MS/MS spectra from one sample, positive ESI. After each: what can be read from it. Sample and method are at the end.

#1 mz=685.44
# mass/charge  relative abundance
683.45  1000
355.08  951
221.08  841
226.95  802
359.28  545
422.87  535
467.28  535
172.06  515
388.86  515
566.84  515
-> Tentative composition C42H63NaO4P+. This ion alone may not settle the call. tR 9.0 min.

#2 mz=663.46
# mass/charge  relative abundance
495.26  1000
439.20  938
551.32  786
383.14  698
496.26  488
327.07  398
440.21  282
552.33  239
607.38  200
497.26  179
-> [M+H]+ of C42H63O4P, probably Tris(2,4-di-tert-butylphenyl)phosphate, CC(C)(C)c1ccc(OP(=O)(Oc2ccc(C(C)(C)C)cc2C(C)(C)C)Oc2ccc(C(C)(C)C)cc2C(C)(C)C)c(C(C)(C)C)c1. Class: Organic phosphoric acids and derivatives. (p = 0.80). tR 8.2 min.
Structure candidates for C42H63O4P [M+H]+, most likely first: Tris(2,4-di-tert-butylphenyl)phosphate, CC(C)(C)c1ccc(OP(=O)(Oc2ccc(C(C)(C)C)cc2C(C)(C)C)Oc2ccc(C(C)(C)C)cc2C(C)(C)C)c(C(C)(C)C)c1: 0.80; none of these: 0.20

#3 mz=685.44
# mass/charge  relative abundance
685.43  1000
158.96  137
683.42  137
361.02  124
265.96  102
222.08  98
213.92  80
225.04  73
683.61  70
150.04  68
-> Tentative composition C42H63NaO4P+. This ion alone may not settle the call. tR 9.0 min.

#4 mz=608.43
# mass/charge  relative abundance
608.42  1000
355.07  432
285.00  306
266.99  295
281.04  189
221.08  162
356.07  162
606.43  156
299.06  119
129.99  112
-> Reads as siloxane background ion. This scan alone may not settle the call. (p = 0.93). tR 8.8 min.

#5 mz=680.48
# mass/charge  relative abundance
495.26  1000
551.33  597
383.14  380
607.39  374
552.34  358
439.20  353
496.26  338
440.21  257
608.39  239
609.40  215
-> Tentative composition C42H67NO4P+. This scan alone may not settle the call. (p = 0.74). tR 8.4 min.

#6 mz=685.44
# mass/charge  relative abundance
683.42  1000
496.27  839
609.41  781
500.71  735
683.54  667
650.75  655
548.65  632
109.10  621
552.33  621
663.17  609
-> Tentative composition C42H63NaO4P+. This ion alone may not settle the call. tR 8.1 min.

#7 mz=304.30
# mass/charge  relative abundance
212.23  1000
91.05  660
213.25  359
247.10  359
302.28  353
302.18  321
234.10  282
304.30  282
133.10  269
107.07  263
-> Tentative composition C21H38N+. This scan alone may not settle the call. tR 8.7 min.

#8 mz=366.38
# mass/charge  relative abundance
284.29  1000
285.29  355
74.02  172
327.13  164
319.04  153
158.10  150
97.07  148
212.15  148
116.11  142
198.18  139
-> Tentative composition C24H48NO+. This scan alone may not settle the call. tR 8.7 min.

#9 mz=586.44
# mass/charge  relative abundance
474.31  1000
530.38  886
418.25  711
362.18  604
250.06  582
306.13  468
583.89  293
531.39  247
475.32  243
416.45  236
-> Tentative composition C36H61NO3P+. This scan alone may not settle the call. (p = 0.75). tR 8.8 min.

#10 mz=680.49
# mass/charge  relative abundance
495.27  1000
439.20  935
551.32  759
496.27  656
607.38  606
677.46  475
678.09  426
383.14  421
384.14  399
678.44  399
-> Tentative composition C42H67NO4P+. This scan alone may not settle the call. (p = 0.83). tR 8.4 min.

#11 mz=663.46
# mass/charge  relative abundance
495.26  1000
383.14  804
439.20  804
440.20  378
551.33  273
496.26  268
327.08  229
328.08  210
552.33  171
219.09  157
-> [M+H]+ of C42H63O4P; best candidate, uncertain: Tris(2,4-di-tert-butylphenyl)phosphate, CC(C)(C)c1ccc(OP(=O)(Oc2ccc(C(C)(C)C)cc2C(C)(C)C)Oc2ccc(C(C)(C)C)cc2C(C)(C)C)c(C(C)(C)C)c1. This scan alone may not settle the call. (p = 0.68). tR 8.1 min.
Structure candidates for C42H63O4P [M+H]+, most likely first: Tris(2,4-di-tert-butylphenyl)phosphate, CC(C)(C)c1ccc(OP(=O)(Oc2ccc(C(C)(C)C)cc2C(C)(C)C)Oc2ccc(C(C)(C)C)cc2C(C)(C)C)c(C(C)(C)C)c1: 0.68; tris(3,5-ditert-butylphenyl) phosphate, CC(C)(C)c1cc(OP(=O)(Oc2cc(C(C)(C)C)cc(C(C)(C)C)c2)Oc2cc(C(C)(C)C)cc(C(C)(C)C)c2)cc(C(C)(C)C)c1: 0.03; none of these: 0.29

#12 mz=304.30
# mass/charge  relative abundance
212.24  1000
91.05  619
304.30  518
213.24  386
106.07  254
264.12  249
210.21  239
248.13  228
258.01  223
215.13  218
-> [M]+ of C21H38N; a weak lead is Benzododecinium, CCCCCCCCCCCC[N+](C)(C)Cc1ccccc1 or something close to it. tR 9.0 min.

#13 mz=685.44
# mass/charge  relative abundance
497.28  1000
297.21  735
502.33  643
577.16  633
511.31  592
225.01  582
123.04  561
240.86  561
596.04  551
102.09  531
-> Tentative composition C42H63NaO4P+. This ion alone may not settle the call. tR 8.1 min.

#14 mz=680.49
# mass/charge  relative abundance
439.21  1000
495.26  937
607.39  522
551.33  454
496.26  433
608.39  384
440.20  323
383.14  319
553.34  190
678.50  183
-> Tentative composition C42H67NO4P+. This scan alone may not settle the call. (p = 0.71). tR 8.1 min.

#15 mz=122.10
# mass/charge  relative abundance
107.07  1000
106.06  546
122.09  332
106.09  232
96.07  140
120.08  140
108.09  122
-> [M+H]+ of C8H11N; best candidate, uncertain: N,N-Dimethylaniline, CN(C)c1ccccc1. This scan alone may not settle the call. (p = 0.51). tR 8.5 min.
Structure candidates for C8H11N [M+H]+, most likely first: N,N-Dimethylaniline, CN(C)c1ccccc1: 0.51; 2,4,6-Trimethylpyridine, Cc1cc(C)nc(C)c1: 0.04; none of these: 0.45

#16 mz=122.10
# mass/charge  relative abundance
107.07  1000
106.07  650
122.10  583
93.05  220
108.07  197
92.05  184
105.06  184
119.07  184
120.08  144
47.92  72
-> [M+H]+ of C8H11N; best candidate, uncertain: N,N-Dimethylaniline, CN(C)c1ccccc1. (p = 0.57). tR 8.8 min.
Structure candidates for C8H11N [M+H]+, most likely first: N,N-Dimethylaniline, CN(C)c1ccccc1: 0.57; 2,4,6-Trimethylpyridine, Cc1cc(C)nc(C)c1: 0.05; none of these: 0.38

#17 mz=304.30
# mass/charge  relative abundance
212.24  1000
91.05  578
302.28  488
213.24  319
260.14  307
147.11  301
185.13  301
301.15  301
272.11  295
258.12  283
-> [M]+ of C21H38N; a weak lead is Benzododecinium, CCCCCCCCCCCC[N+](C)(C)Cc1ccccc1 or something close to it. tR 8.4 min.

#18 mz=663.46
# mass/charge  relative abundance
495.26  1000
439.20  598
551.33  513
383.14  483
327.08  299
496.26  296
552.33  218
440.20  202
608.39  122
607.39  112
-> Tentative composition C42H64O4P+. This scan alone may not settle the call. (p = 0.51). tR 8.3 min.
Structure candidates for C42H63O4P [M+H]+, most likely first: Tris(2,4-di-tert-butylphenyl)phosphate, CC(C)(C)c1ccc(OP(=O)(Oc2ccc(C(C)(C)C)cc2C(C)(C)C)Oc2ccc(C(C)(C)C)cc2C(C)(C)C)c(C(C)(C)C)c1: 0.37; none of these: 0.63

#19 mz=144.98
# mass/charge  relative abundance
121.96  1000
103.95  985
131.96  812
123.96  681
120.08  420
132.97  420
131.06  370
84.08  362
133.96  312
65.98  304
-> Reads as inorganic or metal-containing ion. (p = 0.80). tR 9.0 min.

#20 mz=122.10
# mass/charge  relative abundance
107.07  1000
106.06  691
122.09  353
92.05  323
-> Tentative composition C8H12N+. This scan alone may not settle the call. tR 8.2 min.

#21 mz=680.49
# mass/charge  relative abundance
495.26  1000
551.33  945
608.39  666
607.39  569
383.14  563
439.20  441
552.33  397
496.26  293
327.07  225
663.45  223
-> Tentative composition C42H67NO4P+. (p = 0.63). tR 8.2 min.

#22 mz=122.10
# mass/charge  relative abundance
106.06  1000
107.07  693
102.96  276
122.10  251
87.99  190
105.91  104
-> C8H12N+; most likely C8H11N as [M+H]+. No structure assigned. tR 9.1 min.

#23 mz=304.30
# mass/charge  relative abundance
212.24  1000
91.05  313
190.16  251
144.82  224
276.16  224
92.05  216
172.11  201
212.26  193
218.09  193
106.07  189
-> [M]+ of C21H38N; a weak lead is Benzododecinium, CCCCCCCCCCCC[N+](C)(C)Cc1ccccc1 or something close to it. tR 9.0 min.

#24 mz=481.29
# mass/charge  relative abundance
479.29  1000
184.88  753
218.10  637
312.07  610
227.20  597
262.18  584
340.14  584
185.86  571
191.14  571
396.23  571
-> Tentative composition C28H43NaO3P+. This ion alone may not settle the call. tR 8.1 min.

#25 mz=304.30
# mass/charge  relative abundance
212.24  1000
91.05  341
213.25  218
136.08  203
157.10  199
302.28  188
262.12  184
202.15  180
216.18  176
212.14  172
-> Tentative composition C21H38N+. tR 8.5 min.

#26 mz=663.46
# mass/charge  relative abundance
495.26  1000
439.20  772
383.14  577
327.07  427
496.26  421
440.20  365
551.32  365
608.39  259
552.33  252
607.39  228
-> Tentative composition C42H64O4P+. This scan alone may not settle the call. (p = 0.78). tR 8.1 min.
Structure candidates for C42H63O4P [M+H]+, most likely first: Tris(2,4-di-tert-butylphenyl)phosphate, CC(C)(C)c1ccc(OP(=O)(Oc2ccc(C(C)(C)C)cc2C(C)(C)C)Oc2ccc(C(C)(C)C)cc2C(C)(C)C)c(C(C)(C)C)c1: 0.31; none of these: 0.69

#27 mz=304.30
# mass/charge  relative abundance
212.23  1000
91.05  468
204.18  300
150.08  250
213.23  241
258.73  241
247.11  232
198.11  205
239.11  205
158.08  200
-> Tentative composition C21H38N+. This scan alone may not settle the call. tR 8.7 min.

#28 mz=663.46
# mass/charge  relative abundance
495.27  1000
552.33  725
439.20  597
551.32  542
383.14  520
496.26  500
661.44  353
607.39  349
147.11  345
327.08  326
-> Tentative composition C42H64O4P+. This scan alone may not settle the call. (p = 0.89). tR 8.1 min.
Structure candidates for C42H63O4P [M+H]+, most likely first: Tris(2,4-di-tert-butylphenyl)phosphate, CC(C)(C)c1ccc(OP(=O)(Oc2ccc(C(C)(C)C)cc2C(C)(C)C)Oc2ccc(C(C)(C)C)cc2C(C)(C)C)c(C(C)(C)C)c1: 0.35; tris(2,6-ditert-butylphenyl) phosphate, CC(C)(C)c1cccc(C(C)(C)C)c1OP(=O)(Oc1c(C(C)(C)C)cccc1C(C)(C)C)Oc1c(C(C)(C)C)cccc1C(C)(C)C: 0.03; none of these: 0.62

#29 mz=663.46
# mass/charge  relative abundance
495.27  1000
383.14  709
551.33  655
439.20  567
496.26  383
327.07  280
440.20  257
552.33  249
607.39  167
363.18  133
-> [M+H]+ of C42H63O4P; best candidate, uncertain: Tris(2,4-di-tert-butylphenyl)phosphate, CC(C)(C)c1ccc(OP(=O)(Oc2ccc(C(C)(C)C)cc2C(C)(C)C)Oc2ccc(C(C)(C)C)cc2C(C)(C)C)c(C(C)(C)C)c1. This scan alone may not settle the call. (p = 0.67). tR 8.2 min.
Structure candidates for C42H63O4P [M+H]+, most likely first: Tris(2,4-di-tert-butylphenyl)phosphate, CC(C)(C)c1ccc(OP(=O)(Oc2ccc(C(C)(C)C)cc2C(C)(C)C)Oc2ccc(C(C)(C)C)cc2C(C)(C)C)c(C(C)(C)C)c1: 0.67; none of these: 0.33

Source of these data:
Mass spectrometer: maXis
Extract: methanol
Run type: standard
Dose: 10 µM
Title: NIH Pharmacologically Active Library
MassIVE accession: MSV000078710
